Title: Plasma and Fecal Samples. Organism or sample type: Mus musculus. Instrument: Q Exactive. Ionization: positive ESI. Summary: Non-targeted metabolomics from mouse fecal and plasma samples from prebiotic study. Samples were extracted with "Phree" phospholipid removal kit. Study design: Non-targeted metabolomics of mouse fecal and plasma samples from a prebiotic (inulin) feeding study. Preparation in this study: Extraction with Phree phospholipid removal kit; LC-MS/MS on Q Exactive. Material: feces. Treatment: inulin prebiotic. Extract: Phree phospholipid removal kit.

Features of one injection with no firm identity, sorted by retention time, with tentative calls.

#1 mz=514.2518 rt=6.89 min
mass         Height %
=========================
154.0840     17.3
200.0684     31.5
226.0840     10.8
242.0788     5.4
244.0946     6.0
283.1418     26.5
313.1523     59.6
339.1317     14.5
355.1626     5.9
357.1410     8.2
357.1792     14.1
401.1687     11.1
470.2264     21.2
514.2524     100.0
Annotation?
No formula scored well. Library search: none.

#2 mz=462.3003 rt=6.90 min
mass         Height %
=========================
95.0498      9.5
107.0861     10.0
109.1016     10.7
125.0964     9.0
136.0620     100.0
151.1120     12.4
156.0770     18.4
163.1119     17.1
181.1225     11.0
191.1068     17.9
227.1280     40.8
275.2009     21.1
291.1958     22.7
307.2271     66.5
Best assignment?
Low-mass fragments fit 163.1119 C11H15O+, 156.0770 C6H10N3O2+, 151.1120 C10H15O+, 136.0620 C5H6N5+, 125.0964 C8H13O+, 109.1016 C8H13+, 107.0861 C8H11+, 95.0498 C6H7O+. No formula scored well. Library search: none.

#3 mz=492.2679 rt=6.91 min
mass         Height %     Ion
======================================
86.0971      11.5         C5H12N+
91.0548      6.9          C7H7+
104.1075     8.7          C5H14NO+
158.1177     8.2          C8H16NO2+
169.1339     8.8          C9H17N2O+
174.0915     14.7         C11H12NO+
243.1494     12.4         C15H19N2O+
259.1809     6.7          C16H23N2O+
287.1756     19.1         C17H23N2O2+
289.1549     14.6         C16H21N2O3+
333.1811     100.0        C18H25N2O4+ loss of C7H13NO3
412.3425     6.3
474.3198     7.8
492.2625     19.6
What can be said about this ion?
Tentative composition C25H38N3O7+. Confidence 0.52.

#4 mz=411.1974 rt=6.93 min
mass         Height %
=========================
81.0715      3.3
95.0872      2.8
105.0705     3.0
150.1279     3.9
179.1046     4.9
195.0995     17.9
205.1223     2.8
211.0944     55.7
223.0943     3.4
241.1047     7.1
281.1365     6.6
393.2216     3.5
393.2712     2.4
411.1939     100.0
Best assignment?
Low-mass fragments fit 150.1279 C10H16N+, 105.0705 C8H9+. No formula scored well. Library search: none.

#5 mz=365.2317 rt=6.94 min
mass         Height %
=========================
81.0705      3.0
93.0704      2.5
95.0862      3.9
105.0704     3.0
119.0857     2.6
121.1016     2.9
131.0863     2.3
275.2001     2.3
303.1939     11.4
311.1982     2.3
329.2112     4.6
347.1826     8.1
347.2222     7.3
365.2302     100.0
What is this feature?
Neutral losses: H2O to 347.2222, 2 H2O to 329.2112. Low-mass fragments fit 131.0863 C10H11+, 121.1016 C9H13+, 119.0857 C9H11+, 105.0704 C8H9+, 95.0862 C7H11+, 93.0704 C7H9+, 81.0705 C6H9+. No formula scored well. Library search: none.

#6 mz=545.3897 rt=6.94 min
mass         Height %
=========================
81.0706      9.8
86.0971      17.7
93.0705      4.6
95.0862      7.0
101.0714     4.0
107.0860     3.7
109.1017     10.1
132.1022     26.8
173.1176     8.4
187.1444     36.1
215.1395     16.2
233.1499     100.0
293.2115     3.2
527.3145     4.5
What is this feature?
Low-mass fragments fit 173.1176 C9H17O3+, 132.1022 C6H14NO2+, 109.1017 C8H13+, 95.0862 C7H11+, 86.0971 C5H12N+, 81.0706 C6H9+. Ranked ion formulas (unconfirmed): C27H53N4O7+ (score 0.14, explains 97%). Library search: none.

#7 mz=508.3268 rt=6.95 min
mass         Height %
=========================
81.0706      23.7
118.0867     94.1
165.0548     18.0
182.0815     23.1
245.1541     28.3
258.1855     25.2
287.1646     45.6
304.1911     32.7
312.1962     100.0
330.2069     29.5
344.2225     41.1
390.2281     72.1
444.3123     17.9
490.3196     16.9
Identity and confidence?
Neutral losses: CH2O2 + H2O to 444.3123. Low-mass fragments fit 118.0867 C5H12NO2+, 81.0706 C6H9+. No formula scored well. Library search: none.

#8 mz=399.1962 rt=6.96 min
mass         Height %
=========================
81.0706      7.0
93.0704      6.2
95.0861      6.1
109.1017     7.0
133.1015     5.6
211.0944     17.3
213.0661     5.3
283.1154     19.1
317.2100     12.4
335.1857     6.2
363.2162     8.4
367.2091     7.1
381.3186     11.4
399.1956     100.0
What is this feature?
Low-mass fragments fit 133.1015 C10H13+, 109.1017 C8H13+, 95.0861 C7H11+, 93.0704 C7H9+, 81.0706 C6H9+. No formula scored well. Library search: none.

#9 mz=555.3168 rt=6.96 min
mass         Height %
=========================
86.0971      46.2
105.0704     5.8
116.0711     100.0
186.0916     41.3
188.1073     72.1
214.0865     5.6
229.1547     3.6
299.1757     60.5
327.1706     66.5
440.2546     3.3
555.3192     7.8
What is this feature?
Low-mass fragments fit 116.0711 C5H10NO2+, 105.0704 C8H9+, 86.0971 C5H12N+. No formula scored well. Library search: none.

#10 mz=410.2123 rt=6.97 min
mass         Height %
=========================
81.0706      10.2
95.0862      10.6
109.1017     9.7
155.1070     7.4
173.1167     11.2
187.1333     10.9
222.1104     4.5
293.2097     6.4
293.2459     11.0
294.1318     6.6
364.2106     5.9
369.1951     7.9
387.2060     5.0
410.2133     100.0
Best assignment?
Low-mass fragments fit 155.1070 C9H15O2+, 109.1017 C8H13+, 95.0862 C7H11+, 81.0706 C6H9+. Ranked ion formulas (unconfirmed): C20H32N3O4S+ (score 0.13, explains 77%). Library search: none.

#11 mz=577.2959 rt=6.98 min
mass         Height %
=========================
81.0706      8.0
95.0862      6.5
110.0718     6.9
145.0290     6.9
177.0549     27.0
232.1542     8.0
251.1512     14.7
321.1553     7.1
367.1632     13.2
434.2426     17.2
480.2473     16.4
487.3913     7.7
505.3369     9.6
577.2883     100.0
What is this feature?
Low-mass fragments fit 110.0718 C5H8N3+, 95.0862 C7H11+, 81.0706 C6H9+. No formula scored well. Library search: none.

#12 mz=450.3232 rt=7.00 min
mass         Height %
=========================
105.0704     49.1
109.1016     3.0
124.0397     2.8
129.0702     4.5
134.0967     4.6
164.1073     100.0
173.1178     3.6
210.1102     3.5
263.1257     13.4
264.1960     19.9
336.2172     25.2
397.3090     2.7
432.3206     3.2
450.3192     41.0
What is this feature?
Low-mass fragments fit 164.1073 C10H14NO+, 105.0704 C8H9+. Ranked ion formulas (unconfirmed): C26H44NO5+ (score 0.41, explains 73%). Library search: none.

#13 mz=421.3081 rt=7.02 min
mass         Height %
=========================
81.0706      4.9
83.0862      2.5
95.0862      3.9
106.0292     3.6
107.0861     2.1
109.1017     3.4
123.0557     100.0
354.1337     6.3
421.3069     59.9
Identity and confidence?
Low-mass fragments fit 123.0557 C6H7N2O+. Ranked ion formulas (unconfirmed): C24H41N2O4+ (score 0.13, explains 83%). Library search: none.

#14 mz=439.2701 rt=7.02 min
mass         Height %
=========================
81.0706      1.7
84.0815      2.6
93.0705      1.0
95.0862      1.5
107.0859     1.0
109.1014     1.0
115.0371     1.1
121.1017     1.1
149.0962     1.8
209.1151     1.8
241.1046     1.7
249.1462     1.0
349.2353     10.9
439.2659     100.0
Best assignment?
Low-mass fragments fit 149.0962 C10H13O+, 121.1017 C9H13+, 109.1014 C8H13+, 107.0859 C8H11+, 95.0862 C7H11+, 93.0705 C7H9+, 84.0815 C5H10N+, 81.0706 C6H9+. No formula scored well. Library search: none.

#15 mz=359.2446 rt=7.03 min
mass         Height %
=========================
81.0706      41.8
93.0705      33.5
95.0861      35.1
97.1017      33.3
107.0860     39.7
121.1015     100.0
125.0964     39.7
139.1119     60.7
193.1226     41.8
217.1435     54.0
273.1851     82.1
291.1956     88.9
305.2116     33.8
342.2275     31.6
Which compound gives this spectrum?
Low-mass fragments fit 139.1119 C9H15O+, 125.0964 C8H13O+, 121.1015 C9H13+, 107.0860 C8H11+, 97.1017 C7H13+, 95.0861 C7H11+, 93.0705 C7H9+, 81.0706 C6H9+. Ranked ion formulas (unconfirmed): C19H35O6+ (score 0.38, explains 96%). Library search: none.

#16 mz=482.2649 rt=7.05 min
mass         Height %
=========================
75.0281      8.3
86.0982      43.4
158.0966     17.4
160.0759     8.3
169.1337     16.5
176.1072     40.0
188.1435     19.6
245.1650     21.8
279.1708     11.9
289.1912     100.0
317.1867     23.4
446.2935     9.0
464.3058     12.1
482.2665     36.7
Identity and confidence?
Low-mass fragments fit 158.0966 C11H12N+. No formula scored well. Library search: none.

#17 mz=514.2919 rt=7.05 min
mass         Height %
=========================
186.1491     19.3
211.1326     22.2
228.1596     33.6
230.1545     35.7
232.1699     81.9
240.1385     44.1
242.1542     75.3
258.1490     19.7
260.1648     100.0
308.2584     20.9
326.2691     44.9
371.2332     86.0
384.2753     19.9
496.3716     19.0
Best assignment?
Ranked ion formulas (unconfirmed): C28H40N3O6+ (score 0.35, explains 96%). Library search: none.

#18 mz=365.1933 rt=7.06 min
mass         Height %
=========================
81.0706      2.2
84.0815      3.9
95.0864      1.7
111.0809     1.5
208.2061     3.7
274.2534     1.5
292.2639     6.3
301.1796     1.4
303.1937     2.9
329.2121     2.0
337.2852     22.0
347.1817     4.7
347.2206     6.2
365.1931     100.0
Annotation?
Low-mass fragments fit 111.0809 C7H11O+, 95.0864 C7H11+, 84.0815 C5H10N+, 81.0706 C6H9+. No formula scored well. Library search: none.

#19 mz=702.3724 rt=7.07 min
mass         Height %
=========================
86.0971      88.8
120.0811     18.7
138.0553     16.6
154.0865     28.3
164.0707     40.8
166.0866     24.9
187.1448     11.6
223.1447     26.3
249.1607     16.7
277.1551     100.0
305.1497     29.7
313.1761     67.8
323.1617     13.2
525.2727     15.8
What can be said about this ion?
Low-mass fragments fit 154.0865 C8H12NO2+, 138.0553 C7H8NO2+, 120.0811 C8H10N+, 86.0971 C5H12N+. Ranked ion formulas (unconfirmed): C33H57N3O11P+ (score 0.08, explains 100%). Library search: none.

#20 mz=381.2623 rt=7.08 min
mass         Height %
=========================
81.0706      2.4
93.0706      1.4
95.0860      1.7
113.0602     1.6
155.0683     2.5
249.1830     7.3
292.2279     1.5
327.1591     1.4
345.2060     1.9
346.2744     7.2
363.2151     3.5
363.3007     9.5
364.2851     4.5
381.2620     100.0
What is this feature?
Low-mass fragments fit 113.0602 C6H9O2+, 95.0860 C7H11+, 93.0706 C7H9+, 81.0706 C6H9+. No formula scored well. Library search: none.

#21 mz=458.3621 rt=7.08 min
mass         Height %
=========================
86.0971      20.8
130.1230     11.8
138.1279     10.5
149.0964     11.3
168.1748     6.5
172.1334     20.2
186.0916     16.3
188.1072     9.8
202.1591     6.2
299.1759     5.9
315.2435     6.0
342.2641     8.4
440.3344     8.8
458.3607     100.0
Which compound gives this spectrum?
Low-mass fragments fit 168.1748 C11H22N+, 149.0964 C10H13O+, 138.1279 C9H16N+, 130.1230 C7H16NO+, 86.0971 C5H12N+. Ranked ion formulas (unconfirmed): C29H48NO3+ (score 0.40, explains 73%). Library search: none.

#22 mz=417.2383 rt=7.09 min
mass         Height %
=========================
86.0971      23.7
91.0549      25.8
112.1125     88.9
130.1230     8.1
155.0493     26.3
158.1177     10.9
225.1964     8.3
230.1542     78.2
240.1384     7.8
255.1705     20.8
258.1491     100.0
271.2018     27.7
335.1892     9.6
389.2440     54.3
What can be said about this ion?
Neutral losses: CO to 389.2440. Ranked ion formulas (unconfirmed): C23H33N2O5+ (score 0.86, explains 95%). If right, neutral C23H32N2O5, [M+H]+. Assuming C23H33N2O5+: fragment formulas: 389.2440 C22H33N2O4+, 271.2018 C14H27N2O3+, 258.1491 C16H20NO2+, 255.1705 C13H23N2O3+, 240.1384 C16H18NO+, 230.1542 C15H20NO+, 225.1964 C13H25N2O+, 158.1177 C8H16NO2+, 155.0493 C11H7O+, 130.1230 C7H16NO+, 112.1125 C7H14N+, 91.0549 C7H7+, 86.0971 C5H12N+. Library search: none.

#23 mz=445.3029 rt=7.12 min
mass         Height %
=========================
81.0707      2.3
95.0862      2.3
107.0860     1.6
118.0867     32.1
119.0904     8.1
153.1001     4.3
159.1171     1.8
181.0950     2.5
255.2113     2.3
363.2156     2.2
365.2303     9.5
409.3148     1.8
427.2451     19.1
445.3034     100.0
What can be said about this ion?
Composition C24H42N2NaO4+; not identified further. This ion alone may not settle the call.

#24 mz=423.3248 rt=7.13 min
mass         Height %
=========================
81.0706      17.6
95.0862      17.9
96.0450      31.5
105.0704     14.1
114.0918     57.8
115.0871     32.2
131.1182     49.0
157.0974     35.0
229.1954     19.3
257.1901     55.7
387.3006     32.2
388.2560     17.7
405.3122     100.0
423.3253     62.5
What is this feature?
Low-mass fragments fit 157.0974 C7H13N2O2+, 131.1182 C6H15N2O+, 115.0871 C5H11N2O+, 114.0918 C6H12NO+, 105.0704 C8H9+, 96.0450 C5H6NO+, 95.0862 C7H11+, 81.0706 C6H9+. No formula scored well. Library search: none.

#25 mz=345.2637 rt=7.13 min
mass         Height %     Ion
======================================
79.0549      28.4         C6H7+
81.0706      70.2         C6H9+
93.0705      59.3         C7H9+
95.0862      62.7         C7H11+
99.0810      25.6         C6H11O+
107.0861     46.9         C8H11+
109.1017     36.2         C8H13+
121.1016     100.0        C9H13+
125.0964     25.8         C8H13O+
135.1171     79.8         C10H15+
139.1120     32.1         C9H15O+
149.1328     26.5         C11H17+ loss of C8H20O5
259.2057     35.5         C18H27O+ loss of CH10O4
277.2165     73.4         C18H29O2+ loss of CH8O3
Which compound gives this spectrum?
A weak lead: FA 18:1;O3 methyl ester, C19H36O5, [M+H]+. Confidence 0.53.

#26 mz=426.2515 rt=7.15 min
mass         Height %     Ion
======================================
81.0706      33.5         C6H9+
95.0861      31.6         C7H11+
105.0704     23.5         C8H9+
109.1016     27.5         C8H13+
121.1016     22.1         C9H13+
135.1170     21.9         C10H15+
229.1229     31.7         C15H17O2+ loss of C4H23NO5S
277.2168     71.5         C18H29O2+ loss of CH11NO5S
295.2270     32.2         C18H31O3+ loss of CH9NO4S
355.2633     66.3
359.1888     25.6         C18H31O5S+ loss of CH9NO2
373.2740     34.0
377.1997     76.8         C18H33O6S+ loss of CH7NO
426.2527     100.0        C19H40NO7S+ (precursor)
Annotation?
Tentative composition C19H40NO7S+. Confidence 0.89.

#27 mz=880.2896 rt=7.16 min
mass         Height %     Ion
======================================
81.0341      2.1
109.0289     15.4         C6H5O2+
127.0393     7.7          C6H7O3+
145.0286     14.6         C9H5O2+
169.0497     15.0         C8H9O4+
177.0548     100.0        C10H9O3+
285.0759     3.5
303.0867     6.1          C16H15O6+
345.0971     9.1          C18H17O7+
557.1664     3.8
What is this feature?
[M+NH4]+ of C40H46O21; a weak lead is COc1cc(C=CC(=O)OCC2OC(COC(C)=O)(OC3OC(COC(C)=O)C(O)C(OC(C)=O)C3OC(C)=O)C(OC(=O)C=Cc3ccc(O)c(OC)c3)C2O)ccc1O or something close to it. Confidence 0.53.
Candidates for C40H46O21 [M+NH4]+, with the chance of each: COc1cc(C=CC(=O)OCC2OC(COC(C)=O)(OC3OC(COC(C)=O)C(OC(C)=O)C(O)C3OC(C)=O)C(OC(=O)C=Cc3ccc(O)c(OC)c3)C2O)ccc1O (30%) | COc1cc(C=CC(=O)OCC2OC(COC(C)=O)(OC3OC(COC(C)=O)C(O)C(OC(C)=O)C3OC(C)=O)C(OC(=O)C=Cc3ccc(O)c(OC)c3)C2O)ccc1O (19%) | COc1cc(C=CC(=O)OCC2OC(COC(C)=O)(OC3OC(COC(C)=O)C(OC(C)=O)C(OC(C)=O)C3O)C(OC(=O)C=Cc3ccc(O)c(OC)c3)C2O)ccc1O (9%) | none of these (42%)

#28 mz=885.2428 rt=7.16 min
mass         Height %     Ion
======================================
109.0289     2.5          C6H5O2+
127.0395     1.7
145.0287     8.9          C9H5O2+
149.0212     3.6          C6H6NaO3+
169.0498     2.3          C8H9O4+
177.0548     29.2         C10H9O3+
199.0368     11.9         C10H8NaO3+
259.0582     2.6          C12H12NaO5+
329.0855     3.6          C12H18NaO9+
343.0790     48.7         C16H16NaO7+
385.0912     3.4
579.1487     7.0
597.1581     6.4          C28H30NaO13+
885.2428     100.0        C40H46NaO21+ (precursor)
Best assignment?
[M+Na]+ of C40H46O21; a weak lead is COc1cc(C=CC(=O)OCC2OC(COC(C)=O)(OC3OC(COC(C)=O)C(O)C(OC(C)=O)C3OC(C)=O)C(OC(=O)C=Cc3ccc(O)c(OC)c3)C2O)ccc1O or something close to it. Confidence 0.53.
Candidates for C40H46O21 [M+Na]+, with the chance of each: COc1cc(C=CC(=O)OCC2OC(COC(C)=O)(OC3OC(COC(C)=O)C(OC(C)=O)C(O)C3OC(C)=O)C(OC(=O)C=Cc3ccc(O)c(OC)c3)C2O)ccc1O (30%) | COc1cc(C=CC(=O)OCC2OC(COC(C)=O)(OC3OC(COC(C)=O)C(O)C(OC(C)=O)C3OC(C)=O)C(OC(=O)C=Cc3ccc(O)c(OC)c3)C2O)ccc1O (19%) | COc1cc(C=CC(=O)OCC2OC(COC(C)=O)(OC3OC(COC(C)=O)C(OC(C)=O)C(OC(C)=O)C3O)C(OC(=O)C=Cc3ccc(O)c(OC)c3)C2O)ccc1O (12%) | COc1cc(C=CC(=O)OCC2OC(CO)(OC3OC(COC(C)=O)C(OC(C)=O)C(OC(C)=O)C3OC(C)=O)C(OC(=O)C=Cc3ccc(O)c(OC)c3)C2O)ccc1O (6%) | none of these (33%)

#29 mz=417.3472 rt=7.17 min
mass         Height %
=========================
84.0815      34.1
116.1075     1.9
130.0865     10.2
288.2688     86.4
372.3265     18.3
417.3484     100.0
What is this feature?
Neutral losses: CH3NO to 372.3265. Ranked ion formulas (unconfirmed): C26H45N2O2+ (score 0.86, explains 91%). If right, neutral C26H44N2O2, [M+H]+. Assuming C26H45N2O2+: fragments: 372.3265 C25H42NO+, 288.2688 C20H34N+, 130.0865 C6H12NO2+, 84.0815 C5H10N+. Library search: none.
